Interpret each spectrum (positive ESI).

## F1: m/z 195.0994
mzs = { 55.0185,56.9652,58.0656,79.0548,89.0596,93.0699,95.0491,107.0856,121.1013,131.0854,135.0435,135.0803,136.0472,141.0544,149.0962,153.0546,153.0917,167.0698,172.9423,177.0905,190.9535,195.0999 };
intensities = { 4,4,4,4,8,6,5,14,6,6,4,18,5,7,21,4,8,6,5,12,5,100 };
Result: Best ion formula, uncertain: C9H16NaO3+. The call may need more than this one scan. Observed at 1.2 min.

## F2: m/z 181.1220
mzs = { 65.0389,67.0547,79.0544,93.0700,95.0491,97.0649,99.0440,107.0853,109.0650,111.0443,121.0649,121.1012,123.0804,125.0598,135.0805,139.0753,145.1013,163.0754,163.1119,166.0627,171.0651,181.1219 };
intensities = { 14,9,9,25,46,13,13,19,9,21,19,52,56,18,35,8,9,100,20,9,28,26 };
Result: Composition C11H17O2+; not identified further. Observed at 2.0 min.
Peaks: 181.1219 = precursor | 163.1119 = C11H15O+ loss of H2O | 145.1013 = C11H13+ loss of 2 H2O | 139.0753 = C8H11O2+ loss of C3H6 | 135.0805 = C9H11O+ loss of C2H6O | 125.0598 = C7H9O2+ loss of C4H8 | 123.0804 = C8H11O+ loss of C3H6O | 121.1012 = C9H13+ loss of C2H4O2 | 121.0649 = C8H9O+ loss of C3H8O | 111.0443 = C6H7O2+ loss of C5H10 | 109.0650 = C7H9O+ loss of C4H8O | 107.0853 = C8H11+ loss of C3H6O2 | 99.0440 = C5H7O2+ loss of C6H10 | 97.0649 = C6H9O+ loss of C5H8O | 95.0491 = C6H7O+ loss of C5H10O | 93.0700 = C7H9+ loss of C4H8O2 | 79.0544 = C6H7+ | 67.0547 = C5H7+ | 65.0389 = C5H5+

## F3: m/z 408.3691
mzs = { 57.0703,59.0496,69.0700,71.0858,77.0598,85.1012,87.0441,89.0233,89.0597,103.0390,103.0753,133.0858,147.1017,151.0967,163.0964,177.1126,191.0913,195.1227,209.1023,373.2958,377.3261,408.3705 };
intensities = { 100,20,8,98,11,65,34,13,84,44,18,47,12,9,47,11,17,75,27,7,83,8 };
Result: [M+NH4]+ of C22H46O5; a weak lead is 2-[2-[2-(2-tetradecoxyethoxy)ethoxy]ethoxy]ethanol, CCCCCCCCCCCCCCOCCOCCOCCOCCO or something close to it. Class: Organooxygen compounds. Observed at 5.8 min.
Chance of each structure for C22H46O5 [M+NH4]+: 2-[2-[2-(2-tetradecoxyethoxy)ethoxy]ethoxy]ethanol, CCCCCCCCCCCCCCOCCOCCOCCOCCO (0.20) | not listed (0.80)
Peaks: 408.3705 = precursor | 377.3261 = C21H45O5+ loss of CH5N | 195.1227 = C8H19O5+ | 163.0964 = C7H15O4+ | 151.0967 = C6H15O4+ | 147.1017 = C7H15O3+ | 103.0753 = C5H11O2+ | 103.0390 = C4H7O3+ | 89.0233 = C3H5O3+ | 87.0441 = C4H7O2+ | 85.1012 = C6H13+ | 77.0598 = C3H9O2+ | 71.0858 = C5H11+ | 69.0700 = C5H9+ | 59.0496 = C3H7O+ | 57.0703 = C4H9+

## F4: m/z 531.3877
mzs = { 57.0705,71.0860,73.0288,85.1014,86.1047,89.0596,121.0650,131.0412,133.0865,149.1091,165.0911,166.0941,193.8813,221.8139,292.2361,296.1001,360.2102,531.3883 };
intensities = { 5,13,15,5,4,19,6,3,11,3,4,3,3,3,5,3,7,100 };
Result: [M+Na]+ of C27H56O8; a weak lead is CCCCCCCCCCCCCOCCOCCOCCOCCOCCOCCOCCO or something close to it. Class: Organooxygen compounds. This ion alone may not settle the call. Observed at 6.1 min.
Peaks: 531.3883 = precursor | 165.0911 = C10H13O2+ | 121.0650 = C8H9O+ | 85.1014 = C6H13+ | 73.0288 = C3H5O2+ | 71.0860 = C5H11+ | 57.0705 = C4H9+

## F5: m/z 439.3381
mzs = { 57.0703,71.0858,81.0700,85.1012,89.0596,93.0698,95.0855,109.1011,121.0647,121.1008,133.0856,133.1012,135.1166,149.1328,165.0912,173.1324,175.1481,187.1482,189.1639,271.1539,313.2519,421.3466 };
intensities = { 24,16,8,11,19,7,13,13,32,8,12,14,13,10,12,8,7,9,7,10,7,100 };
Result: By mass alone: 173.1324 C13H17+, 165.0912 C10H13O2+, 149.1328 C11H17+, 135.1166 C10H15+, 133.1012 C10H13+, 133.0856 C6H13O3+, 121.1008 C9H13+, 121.0647 C8H9O+, 109.1011 C8H13+, 95.0855 C7H11+, 93.0698 C7H9+, 89.0596 C4H9O2+, 85.1012 C6H13+, 81.0700 C6H9+, 71.0858 C5H11+, 57.0703 C4H9+. Possible markers: 89.0596 (polyethylene glycol unit). Observed at 6.4 min.

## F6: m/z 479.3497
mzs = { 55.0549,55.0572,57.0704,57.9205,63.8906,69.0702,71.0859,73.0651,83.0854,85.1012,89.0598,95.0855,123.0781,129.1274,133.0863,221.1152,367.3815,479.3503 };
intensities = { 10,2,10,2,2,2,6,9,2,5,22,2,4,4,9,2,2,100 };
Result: Best ion formula, uncertain: C30H48NaO3+. This ion alone may not settle the call. Observed at 6.5 min.
Peaks: 479.3503 = precursor | 221.1152 = C11H18NaO3+ | 129.1274 = C8H17O+ | 123.0781 = C6H12NaO+ | 95.0855 = C7H11+ | 85.1012 = C6H13+ | 83.0854 = C6H11+ | 73.0651 = C4H9O+ | 71.0859 = C5H11+ | 69.0702 = C5H9+ | 57.0704 = C4H9+ | 55.0549 = C4H7+

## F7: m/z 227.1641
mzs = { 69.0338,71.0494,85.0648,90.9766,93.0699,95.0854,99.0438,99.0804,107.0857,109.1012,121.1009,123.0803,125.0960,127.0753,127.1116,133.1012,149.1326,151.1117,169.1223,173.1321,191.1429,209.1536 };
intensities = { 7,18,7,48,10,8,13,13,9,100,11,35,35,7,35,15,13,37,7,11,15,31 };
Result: C13H23O3+; most likely C13H22O3 as [M+H]+. No structure assigned. Observed at 6.7 min.
Chance of each structure for C13H22O3 [M+H]+: 6,6-dimethyl-2,5,10-undecanetrione, CC(=O)CCCC(C)(C)C(=O)CCC(C)=O (0.10) | not listed (0.90)
Peaks: 209.1536 = C13H21O2+ loss of H2O | 191.1429 = C13H19O+ loss of 2 H2O | 173.1321 = C13H17+ loss of 3 H2O | 169.1223 = C10H17O2+ loss of C3H6O | 151.1117 = C10H15O+ loss of C3H8O2 | 149.1326 = C11H17+ loss of C2H6O3 | 133.1012 = C10H13+ loss of C3H10O3 | 127.1116 = C8H15O+ | 127.0753 = C7H11O2+ | 125.0960 = C8H13O+ | 123.0803 = C8H11O+ | 121.1009 = C9H13+ | 109.1012 = C8H13+ | 107.0857 = C8H11+ | 99.0804 = C6H11O+ | 99.0438 = C5H7O2+ | 95.0854 = C7H11+ | 93.0699 = C7H9+ | 85.0648 = C5H9O+ | 71.0494 = C4H7O+ | 69.0338 = C4H5O+

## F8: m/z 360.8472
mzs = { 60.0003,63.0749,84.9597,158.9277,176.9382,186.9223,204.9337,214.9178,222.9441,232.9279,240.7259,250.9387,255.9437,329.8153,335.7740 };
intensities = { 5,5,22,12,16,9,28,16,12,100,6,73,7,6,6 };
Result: Reads as inorganic or metal-containing ion. Observed at 10.3 min.

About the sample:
Source: Homo sapiens
Instrument: Q Exactive
Study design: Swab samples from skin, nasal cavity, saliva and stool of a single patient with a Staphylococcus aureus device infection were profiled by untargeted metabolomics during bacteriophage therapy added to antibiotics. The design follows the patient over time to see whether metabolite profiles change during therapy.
Sample metadata: material: nasal cavity swab; time: day 34; extract: ethanol-water (1:1); clinical group: Staphylococcus aureus device infection; treatment: bacteriophage therapy with antibiotics; method: C18 reverse phase, positive ESI, Q Exactive
Study: Bacteriophage
Repository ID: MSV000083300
